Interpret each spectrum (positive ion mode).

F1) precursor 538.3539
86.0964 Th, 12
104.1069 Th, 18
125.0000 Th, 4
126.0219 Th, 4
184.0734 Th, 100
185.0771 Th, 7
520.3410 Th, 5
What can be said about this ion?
Likely the lipid LPC 18:1;O (C26H52NO8P, [M+H]+). Eluted at 4.6 min.

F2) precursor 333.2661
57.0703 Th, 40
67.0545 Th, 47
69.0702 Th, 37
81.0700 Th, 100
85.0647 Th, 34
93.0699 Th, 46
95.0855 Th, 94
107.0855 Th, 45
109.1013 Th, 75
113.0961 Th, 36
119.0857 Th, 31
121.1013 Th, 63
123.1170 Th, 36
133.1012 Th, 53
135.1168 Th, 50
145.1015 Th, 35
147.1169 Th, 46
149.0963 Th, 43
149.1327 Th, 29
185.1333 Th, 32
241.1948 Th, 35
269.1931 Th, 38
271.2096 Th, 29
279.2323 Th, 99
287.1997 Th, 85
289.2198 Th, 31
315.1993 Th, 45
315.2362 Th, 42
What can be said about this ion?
Tentative composition C18H37O5+. This scan alone may not settle the call. Eluted at 4.5 min.

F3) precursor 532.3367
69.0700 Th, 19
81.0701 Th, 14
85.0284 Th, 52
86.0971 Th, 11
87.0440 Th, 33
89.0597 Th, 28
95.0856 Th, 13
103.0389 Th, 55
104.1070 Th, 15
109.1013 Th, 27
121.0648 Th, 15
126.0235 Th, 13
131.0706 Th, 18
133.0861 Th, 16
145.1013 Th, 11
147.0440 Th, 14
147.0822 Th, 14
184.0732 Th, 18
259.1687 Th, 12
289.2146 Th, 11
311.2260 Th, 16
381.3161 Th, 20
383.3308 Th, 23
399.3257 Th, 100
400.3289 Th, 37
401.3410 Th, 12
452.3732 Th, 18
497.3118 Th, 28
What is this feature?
Candidate ion formulas, none certain: C29H46N3O6+ (score 0.15, explains 91%). Neutral losses: HPO3 to 452.3732. Low-mass fragments fit 103.0389 C4H7O3+, 87.0440 C4H7O2+, 85.0284 C4H5O2+. Eluted at 4.6 min.

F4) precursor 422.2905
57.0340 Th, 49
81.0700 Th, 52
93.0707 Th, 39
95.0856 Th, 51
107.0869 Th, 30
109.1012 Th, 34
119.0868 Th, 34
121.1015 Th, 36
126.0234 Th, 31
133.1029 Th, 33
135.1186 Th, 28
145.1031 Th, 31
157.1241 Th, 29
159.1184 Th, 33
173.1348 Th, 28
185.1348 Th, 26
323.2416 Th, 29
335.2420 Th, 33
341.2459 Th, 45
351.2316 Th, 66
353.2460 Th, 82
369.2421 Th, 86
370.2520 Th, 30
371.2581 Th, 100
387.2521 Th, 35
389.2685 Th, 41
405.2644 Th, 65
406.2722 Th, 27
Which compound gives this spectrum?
Main product ions: 405.2644 C24H37O5+, 369.2421 C24H33O3+, 351.2316 C24H31O2+. C24H40NO5+; most likely C24H36O5 as [M+NH4]+. No structure assigned. Likely class: Steroids and steroid derivatives. Eluted at 4.6 min.
Ranked candidates for C24H36O5 [M+NH4]+: CC(CCC(O)O)C1CCC2C3C(=O)CC4CC(=O)CCC4(C)C3CC(=O)C12C: 0.11; something else: 0.89

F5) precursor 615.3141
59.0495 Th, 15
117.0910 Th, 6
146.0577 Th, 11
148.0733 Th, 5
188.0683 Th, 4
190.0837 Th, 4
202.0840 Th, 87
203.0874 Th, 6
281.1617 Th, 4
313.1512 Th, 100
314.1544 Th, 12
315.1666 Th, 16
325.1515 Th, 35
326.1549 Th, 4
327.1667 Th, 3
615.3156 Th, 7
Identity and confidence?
Fragment formulas: 202.0840 C10H13NNaO2+, 146.0577 C7H9NNaO+, 59.0495 C3H7O+. [M+Na]+ of C33H44N4O6, probably Urobilinogen, CCC1=C(C)C(Cc2[nH]c(Cc3[nH]c(CC4NC(=O)C(C)=C4CC)c(C)c3CCC(=O)O)c(CCC(=O)O)c2C)NC1=O. Likely class: Tetrapyrroles and derivatives. Eluted at 4.5 min.
Ranked candidates for C33H44N4O6 [M+Na]+: Urobilinogen, CCC1=C(C)C(Cc2[nH]c(Cc3[nH]c(CC4NC(=O)C(C)=C4CC)c(C)c3CCC(=O)O)c(CCC(=O)O)c2C)NC1=O: 0.72; CCC1=C(C)C(Cc2[nH]c(Cc3[nH]c(CC4NC(=O)C(CC)=C4C)c(C)c3CCC(=O)O)c(CCC(=O)O)c2C)NC1=O: 0.08; something else: 0.20

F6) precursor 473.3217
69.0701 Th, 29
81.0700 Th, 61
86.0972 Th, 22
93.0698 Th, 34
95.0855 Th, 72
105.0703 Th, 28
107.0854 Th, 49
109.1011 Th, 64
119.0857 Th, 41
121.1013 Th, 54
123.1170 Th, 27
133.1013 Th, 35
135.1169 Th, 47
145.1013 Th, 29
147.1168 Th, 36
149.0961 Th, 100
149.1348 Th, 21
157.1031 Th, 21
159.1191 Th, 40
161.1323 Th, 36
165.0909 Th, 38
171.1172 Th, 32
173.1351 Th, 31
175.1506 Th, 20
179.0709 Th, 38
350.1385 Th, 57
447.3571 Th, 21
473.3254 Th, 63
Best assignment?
Candidate ion formulas, none certain: C24H45N2O7+ (score 0.18, explains 85%). Low-mass fragments fit 109.1011 C8H13+, 95.0855 C7H11+, 81.0700 C6H9+. Eluted at 4.5 min.

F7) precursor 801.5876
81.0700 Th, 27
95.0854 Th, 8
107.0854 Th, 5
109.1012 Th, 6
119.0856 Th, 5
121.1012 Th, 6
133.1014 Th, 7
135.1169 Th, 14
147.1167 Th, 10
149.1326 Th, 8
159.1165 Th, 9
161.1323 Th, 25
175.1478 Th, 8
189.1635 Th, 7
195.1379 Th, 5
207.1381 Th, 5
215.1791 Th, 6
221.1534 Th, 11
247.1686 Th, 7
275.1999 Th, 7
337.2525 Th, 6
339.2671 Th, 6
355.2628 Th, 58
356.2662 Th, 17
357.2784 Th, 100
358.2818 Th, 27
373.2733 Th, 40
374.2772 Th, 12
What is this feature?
Low-mass fragments fit 161.1323 C12H17+, 135.1169 C10H15+, 81.0700 C6H9+. Eluted at 4.6 min.

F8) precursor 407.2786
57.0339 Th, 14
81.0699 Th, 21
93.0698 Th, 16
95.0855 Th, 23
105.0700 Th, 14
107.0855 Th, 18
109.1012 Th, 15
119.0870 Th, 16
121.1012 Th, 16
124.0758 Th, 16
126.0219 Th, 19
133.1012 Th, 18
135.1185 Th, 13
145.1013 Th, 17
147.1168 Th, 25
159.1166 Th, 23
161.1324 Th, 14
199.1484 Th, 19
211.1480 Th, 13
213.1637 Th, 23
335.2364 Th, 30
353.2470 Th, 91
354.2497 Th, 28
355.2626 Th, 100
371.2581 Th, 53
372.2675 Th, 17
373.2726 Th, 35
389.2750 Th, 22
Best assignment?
Assigned ions: 371.2581 C24H35O3+, 353.2470 C24H33O2+, 335.2364 C24H31O+, 147.1168 C11H15+. Ion formula C24H39O5+; adduct and structure open. Likely class: Steroids and steroid derivatives. Eluted at 4.6 min.

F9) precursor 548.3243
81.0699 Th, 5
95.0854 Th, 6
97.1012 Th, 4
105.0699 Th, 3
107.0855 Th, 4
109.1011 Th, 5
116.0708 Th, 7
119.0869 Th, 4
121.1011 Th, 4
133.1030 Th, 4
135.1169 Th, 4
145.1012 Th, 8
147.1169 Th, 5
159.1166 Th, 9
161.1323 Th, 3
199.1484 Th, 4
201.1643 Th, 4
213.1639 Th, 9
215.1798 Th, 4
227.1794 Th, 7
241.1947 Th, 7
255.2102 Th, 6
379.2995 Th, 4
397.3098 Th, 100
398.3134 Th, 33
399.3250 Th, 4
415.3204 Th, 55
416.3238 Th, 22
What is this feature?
C27H50NO8S+; most likely C27H46O8S as [M+NH4]+. No structure assigned. Eluted at 4.5 min.

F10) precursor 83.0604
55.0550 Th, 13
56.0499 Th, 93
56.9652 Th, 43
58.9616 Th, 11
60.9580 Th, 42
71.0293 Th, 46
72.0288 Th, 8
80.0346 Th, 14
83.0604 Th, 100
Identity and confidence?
Ion formula C4H7N2+; adduct and structure open. This scan alone may not settle the call. Eluted at 4.6 min.

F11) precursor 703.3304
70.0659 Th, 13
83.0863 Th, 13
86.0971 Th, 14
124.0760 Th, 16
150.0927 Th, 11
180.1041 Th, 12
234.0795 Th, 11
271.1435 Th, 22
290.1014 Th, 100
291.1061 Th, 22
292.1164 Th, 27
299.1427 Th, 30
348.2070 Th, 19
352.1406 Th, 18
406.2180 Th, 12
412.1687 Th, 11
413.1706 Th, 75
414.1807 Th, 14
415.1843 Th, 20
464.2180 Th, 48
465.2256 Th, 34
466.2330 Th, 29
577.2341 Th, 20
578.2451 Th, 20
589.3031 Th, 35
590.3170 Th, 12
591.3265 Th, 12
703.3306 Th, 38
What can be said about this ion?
Low-mass fragments fit 86.0971 C5H12N+, 83.0863 C6H11+, 70.0659 C4H8N+. Eluted at 4.5 min.

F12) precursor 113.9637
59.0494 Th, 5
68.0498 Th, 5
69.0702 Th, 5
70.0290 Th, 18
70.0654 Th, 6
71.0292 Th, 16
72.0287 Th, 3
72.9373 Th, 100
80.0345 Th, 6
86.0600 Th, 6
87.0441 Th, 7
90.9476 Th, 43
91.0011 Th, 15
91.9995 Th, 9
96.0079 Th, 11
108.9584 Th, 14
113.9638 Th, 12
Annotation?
Reads as iron adduct ion (FeC2H4NO+). Eluted at 4.6 min.

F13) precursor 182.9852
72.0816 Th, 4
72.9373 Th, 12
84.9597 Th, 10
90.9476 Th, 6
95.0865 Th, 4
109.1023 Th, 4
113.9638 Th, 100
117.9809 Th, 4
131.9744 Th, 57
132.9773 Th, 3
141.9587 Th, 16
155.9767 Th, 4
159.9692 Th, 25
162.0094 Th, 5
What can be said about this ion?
Likely inorganic or metal-containing ion. Eluted at 4.5 min.

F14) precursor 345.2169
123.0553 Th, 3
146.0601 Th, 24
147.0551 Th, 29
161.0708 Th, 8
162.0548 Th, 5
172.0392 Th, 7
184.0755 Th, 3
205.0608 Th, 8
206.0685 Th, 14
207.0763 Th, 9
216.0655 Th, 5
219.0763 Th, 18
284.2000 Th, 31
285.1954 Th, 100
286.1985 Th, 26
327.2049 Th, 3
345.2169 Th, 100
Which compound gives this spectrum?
Fragment formulas: 285.1954 C18H25N2O+, 284.2000 C19H26NO+. C20H29N2O3+; most likely C20H28N2O3 as [M+H]+. No structure assigned. Eluted at 4.5 min.

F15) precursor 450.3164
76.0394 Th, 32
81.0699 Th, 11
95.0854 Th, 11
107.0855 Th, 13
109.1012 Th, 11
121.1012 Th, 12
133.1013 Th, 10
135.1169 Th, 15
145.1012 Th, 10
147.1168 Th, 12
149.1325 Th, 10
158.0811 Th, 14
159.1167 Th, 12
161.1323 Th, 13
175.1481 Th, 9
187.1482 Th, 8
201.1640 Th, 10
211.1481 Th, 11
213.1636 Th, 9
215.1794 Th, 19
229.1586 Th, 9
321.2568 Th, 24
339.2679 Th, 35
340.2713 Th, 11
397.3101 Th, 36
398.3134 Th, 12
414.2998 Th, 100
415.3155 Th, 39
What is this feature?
Low-mass fragments fit 135.1169 C10H15+, 107.0855 C8H11+, 76.0394 C2H6NO2+. Eluted at 4.5 min.

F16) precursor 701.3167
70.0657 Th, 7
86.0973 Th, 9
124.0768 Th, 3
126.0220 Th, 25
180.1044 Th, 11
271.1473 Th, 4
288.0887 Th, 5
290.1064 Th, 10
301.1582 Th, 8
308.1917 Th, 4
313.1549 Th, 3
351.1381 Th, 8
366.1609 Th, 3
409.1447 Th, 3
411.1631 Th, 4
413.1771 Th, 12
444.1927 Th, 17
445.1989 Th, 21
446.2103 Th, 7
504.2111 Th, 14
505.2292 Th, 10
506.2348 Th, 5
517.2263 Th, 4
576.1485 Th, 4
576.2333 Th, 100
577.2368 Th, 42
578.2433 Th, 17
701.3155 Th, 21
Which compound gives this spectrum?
Low-mass fragments fit 86.0973 C5H12N+, 70.0657 C4H8N+. Eluted at 4.5 min.

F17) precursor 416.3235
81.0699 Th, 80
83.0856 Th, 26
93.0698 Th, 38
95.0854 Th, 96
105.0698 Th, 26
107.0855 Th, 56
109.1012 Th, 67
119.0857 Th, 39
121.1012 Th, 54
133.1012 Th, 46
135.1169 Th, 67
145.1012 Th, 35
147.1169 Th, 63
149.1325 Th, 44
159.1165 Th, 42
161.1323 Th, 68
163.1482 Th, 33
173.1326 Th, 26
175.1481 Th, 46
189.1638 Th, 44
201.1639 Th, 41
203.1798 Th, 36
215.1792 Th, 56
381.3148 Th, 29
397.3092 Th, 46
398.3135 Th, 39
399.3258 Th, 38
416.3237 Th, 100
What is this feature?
C27H43O3+; most likely C27H46O5 as [M+H-2H2O]+. No structure assigned. Likely class: Steroids and steroid derivatives. The selected precursor is its M+1 isotope peak. Eluted at 4.5 min.

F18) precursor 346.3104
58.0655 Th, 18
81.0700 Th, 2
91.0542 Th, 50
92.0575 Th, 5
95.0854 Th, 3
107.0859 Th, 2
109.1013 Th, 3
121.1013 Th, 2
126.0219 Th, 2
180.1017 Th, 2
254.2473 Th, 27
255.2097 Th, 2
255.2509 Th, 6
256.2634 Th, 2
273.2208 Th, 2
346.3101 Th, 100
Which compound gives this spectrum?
[M]+ of C23H40NO; a weak lead is CC(=O)CCCCCCCCCCCC[N+](C)(C)Cc1ccccc1 or something close to it. Likely class: Benzene and substituted derivatives. Eluted at 4.5 min.
Ranked candidates for C23H40NO [M]+: CC(=O)CCCCCCCCCCCC[N+](C)(C)Cc1ccccc1: 0.69; something else: 0.31

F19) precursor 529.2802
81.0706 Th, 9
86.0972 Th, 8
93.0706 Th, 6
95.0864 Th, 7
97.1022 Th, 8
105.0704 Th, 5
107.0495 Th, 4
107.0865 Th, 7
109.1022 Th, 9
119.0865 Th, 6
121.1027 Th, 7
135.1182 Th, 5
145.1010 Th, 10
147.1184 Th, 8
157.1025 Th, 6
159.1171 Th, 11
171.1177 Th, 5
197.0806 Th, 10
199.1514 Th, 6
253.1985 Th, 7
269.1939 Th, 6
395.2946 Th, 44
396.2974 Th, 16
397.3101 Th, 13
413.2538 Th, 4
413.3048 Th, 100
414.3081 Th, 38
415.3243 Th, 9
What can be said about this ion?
Ion formula C27H45O8S+; adduct and structure open. This ion alone may not settle the call. Eluted at 4.5 min.

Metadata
Organism or sample type: Mus musculus
Instrument: Q-Exactive
Preparation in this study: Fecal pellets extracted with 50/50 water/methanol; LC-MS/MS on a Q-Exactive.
Sample: material: feces; dose: 8 weeks; extract: 50/50 water/methanol; cage: 3; treatment: room air control; genotype: LDLR knockout; medium: high-fat diet; time: collection 9; latitude and longitude as deposited: 32.84 N, 117.26 W; setting: On counter
Project: Mouse Fecal Metabolites
Keywords: Mouse, Fecal, Feces
Repository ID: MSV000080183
